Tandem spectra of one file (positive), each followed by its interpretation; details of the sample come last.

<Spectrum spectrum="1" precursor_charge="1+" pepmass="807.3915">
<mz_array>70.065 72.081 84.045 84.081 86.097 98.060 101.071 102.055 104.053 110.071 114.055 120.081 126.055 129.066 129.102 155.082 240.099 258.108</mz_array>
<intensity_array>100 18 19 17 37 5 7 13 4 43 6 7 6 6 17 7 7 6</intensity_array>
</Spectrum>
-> Small ions: 129.066 C5H9N2O2+, 120.081 C8H10N+, 114.055 C5H8NO2+, 102.055 C4H8NO2+, 101.071 C4H9N2O+, 86.097 C5H12N+, 84.081 C5H10N+, 84.045 C4H6NO+, 72.081 C4H10N+, 70.065 C4H8N+. No formula scored well. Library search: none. Observed at 3.4 min.

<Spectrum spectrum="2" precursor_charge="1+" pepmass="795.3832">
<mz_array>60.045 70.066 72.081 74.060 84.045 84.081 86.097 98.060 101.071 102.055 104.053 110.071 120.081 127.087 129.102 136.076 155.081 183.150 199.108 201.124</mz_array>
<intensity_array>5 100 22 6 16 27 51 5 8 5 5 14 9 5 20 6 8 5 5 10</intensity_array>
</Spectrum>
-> Small ions: 120.081 C8H10N+, 110.071 C5H8N3+, 102.055 C4H8NO2+, 101.071 C4H9N2O+, 86.097 C5H12N+, 84.081 C5H10N+, 84.045 C4H6NO+, 74.060 C3H8NO+, 72.081 C4H10N+, 70.066 C4H8N+, 60.045 C2H6NO+. No formula scored well. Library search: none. Observed at 3.3 min.

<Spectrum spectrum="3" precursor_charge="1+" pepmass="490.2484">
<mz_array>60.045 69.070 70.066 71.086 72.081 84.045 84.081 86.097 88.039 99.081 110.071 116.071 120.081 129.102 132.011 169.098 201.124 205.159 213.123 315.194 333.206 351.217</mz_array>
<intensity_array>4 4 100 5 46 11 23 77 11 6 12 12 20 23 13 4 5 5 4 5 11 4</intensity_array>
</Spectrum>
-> Small ions: 120.081 C8H10N+, 116.071 C5H10NO2+, 88.039 C3H6NO2+, 86.097 C5H12N+, 84.081 C5H10N+, 84.045 C4H6NO+, 72.081 C4H10N+, 71.086 C5H11+, 70.066 C4H8N+. No formula scored well. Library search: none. Observed at 3.3 min.
